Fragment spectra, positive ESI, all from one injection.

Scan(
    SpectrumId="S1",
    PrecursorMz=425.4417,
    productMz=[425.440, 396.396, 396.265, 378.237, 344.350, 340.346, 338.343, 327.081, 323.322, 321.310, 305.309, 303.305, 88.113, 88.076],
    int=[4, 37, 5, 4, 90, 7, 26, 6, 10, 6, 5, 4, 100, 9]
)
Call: By mass alone: 88.113 C5H14N+, 88.076 C4H10NO+. Eluted at 272 s.

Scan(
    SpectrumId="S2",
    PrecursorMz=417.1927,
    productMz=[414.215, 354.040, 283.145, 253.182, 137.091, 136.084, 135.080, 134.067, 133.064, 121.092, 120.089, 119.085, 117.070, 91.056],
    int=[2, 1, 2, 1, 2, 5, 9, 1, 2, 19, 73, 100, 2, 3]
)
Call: Candidate ion formulas, none certain: C24H25N4O3+ (75% of fragment height). By mass alone: 119.085 C9H11+. Eluted at 37 s.

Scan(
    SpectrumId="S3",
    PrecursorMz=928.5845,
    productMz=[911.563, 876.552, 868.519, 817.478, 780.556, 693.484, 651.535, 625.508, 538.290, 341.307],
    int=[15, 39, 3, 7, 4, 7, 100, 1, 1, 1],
    assignment=["C49H84O13P+", "", "", "", "", "", "", "", "", ""]
)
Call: A weak lead: PI 40:6, C49H83O13P, [M+NH4]+. Eluted at 348 s.

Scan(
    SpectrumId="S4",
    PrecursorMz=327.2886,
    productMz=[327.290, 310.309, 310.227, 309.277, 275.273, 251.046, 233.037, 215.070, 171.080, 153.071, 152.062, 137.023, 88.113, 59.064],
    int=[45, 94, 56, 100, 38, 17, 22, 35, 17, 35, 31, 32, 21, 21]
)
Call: Ion formula probably C20H39O3+. This spectrum alone may not be enough to confirm it. Eluted at 226 s.

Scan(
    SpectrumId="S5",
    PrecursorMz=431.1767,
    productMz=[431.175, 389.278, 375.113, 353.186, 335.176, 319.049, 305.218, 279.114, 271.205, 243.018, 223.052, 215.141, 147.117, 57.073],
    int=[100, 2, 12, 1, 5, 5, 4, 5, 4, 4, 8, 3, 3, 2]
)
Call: Mass differences fit C4H8 to 375.113. By mass alone: 147.117 C11H15+. Eluted at 85 s.

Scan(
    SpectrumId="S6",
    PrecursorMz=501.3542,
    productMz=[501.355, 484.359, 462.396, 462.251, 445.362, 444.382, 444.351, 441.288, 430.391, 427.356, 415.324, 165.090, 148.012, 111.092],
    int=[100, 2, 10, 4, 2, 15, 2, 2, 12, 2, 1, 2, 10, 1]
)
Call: Mass differences fit C2H2O3 to 427.356. By mass alone: 111.092 C6H11N2+. Eluted at 252 s.

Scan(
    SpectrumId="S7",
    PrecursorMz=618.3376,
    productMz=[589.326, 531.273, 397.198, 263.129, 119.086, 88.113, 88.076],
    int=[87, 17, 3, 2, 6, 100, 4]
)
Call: By mass alone: 119.086 C9H11+, 88.113 C5H14N+. Eluted at 127 s.

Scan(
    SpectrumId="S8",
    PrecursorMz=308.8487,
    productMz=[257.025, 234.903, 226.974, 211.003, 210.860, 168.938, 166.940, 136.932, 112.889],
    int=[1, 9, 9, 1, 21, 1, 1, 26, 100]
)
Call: Reads as inorganic or metal-containing ion. Eluted at 24 s.

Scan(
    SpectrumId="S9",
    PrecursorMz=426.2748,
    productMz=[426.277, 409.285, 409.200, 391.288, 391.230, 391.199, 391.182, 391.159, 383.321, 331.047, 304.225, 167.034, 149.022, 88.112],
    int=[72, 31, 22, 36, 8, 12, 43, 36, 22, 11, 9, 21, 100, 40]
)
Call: By mass alone: 88.112 C5H14N+. Eluted at 66 s.

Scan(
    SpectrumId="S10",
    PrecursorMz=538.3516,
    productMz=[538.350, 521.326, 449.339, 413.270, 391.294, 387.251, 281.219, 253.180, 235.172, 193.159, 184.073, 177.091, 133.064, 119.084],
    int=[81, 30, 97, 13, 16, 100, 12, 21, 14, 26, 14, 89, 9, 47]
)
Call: Mass differences fit NH3 to 521.326. Eluted at 219 s.

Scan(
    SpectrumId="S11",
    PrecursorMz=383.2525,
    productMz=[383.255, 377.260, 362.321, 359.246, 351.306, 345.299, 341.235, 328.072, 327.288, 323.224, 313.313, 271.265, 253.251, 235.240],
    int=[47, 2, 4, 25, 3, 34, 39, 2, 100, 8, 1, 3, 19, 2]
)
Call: Ion formula probably C25H36OP+. Possibly formed in the source. Some main peaks are unassigned, so the spectrum may be mixed. Eluted at 190 s.

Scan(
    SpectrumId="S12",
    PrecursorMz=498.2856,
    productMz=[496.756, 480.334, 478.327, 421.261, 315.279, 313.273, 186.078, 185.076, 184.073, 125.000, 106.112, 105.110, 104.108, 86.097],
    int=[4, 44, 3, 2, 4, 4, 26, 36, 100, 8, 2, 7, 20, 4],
    assignment=["", "", "", "", "", "", "", "", "C5H15NO4P+", "C2H6O4P+", "", "", "C5H14NO+", "C5H12N+"]
)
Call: A weak lead: PC 14:0;O, C22H44NO9P, [M+H]+. Eluted at 96 s.

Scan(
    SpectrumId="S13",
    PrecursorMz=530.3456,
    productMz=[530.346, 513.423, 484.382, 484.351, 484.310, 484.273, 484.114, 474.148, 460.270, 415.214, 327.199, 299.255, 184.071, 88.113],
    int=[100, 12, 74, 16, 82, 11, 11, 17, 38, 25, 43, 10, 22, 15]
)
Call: By mass alone: 88.113 C5H14N+. Eluted at 61 s.

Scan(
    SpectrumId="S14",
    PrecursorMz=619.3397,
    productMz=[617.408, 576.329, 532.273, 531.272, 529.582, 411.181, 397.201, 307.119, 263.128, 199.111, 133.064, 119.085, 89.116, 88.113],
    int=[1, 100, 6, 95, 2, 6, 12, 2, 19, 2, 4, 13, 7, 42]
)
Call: By mass alone: 119.085 C9H11+, 88.113 C5H14N+. Eluted at 130 s.

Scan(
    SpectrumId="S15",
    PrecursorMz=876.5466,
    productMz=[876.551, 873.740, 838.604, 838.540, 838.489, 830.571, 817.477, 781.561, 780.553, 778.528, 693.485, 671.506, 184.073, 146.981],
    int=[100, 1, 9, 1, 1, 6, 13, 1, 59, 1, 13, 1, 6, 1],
    assignment=["precursor", "", "", "", "", "", "C47H71NaO8P+", "", "", "", "", "", "", ""]
)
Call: Ion formula probably C50H80NNaO8P+. Eluted at 347 s.

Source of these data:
Sample origin: Mus musculus
Time: 10 months
Treatment: maternal control diet plus BPA
Material: plasma
Data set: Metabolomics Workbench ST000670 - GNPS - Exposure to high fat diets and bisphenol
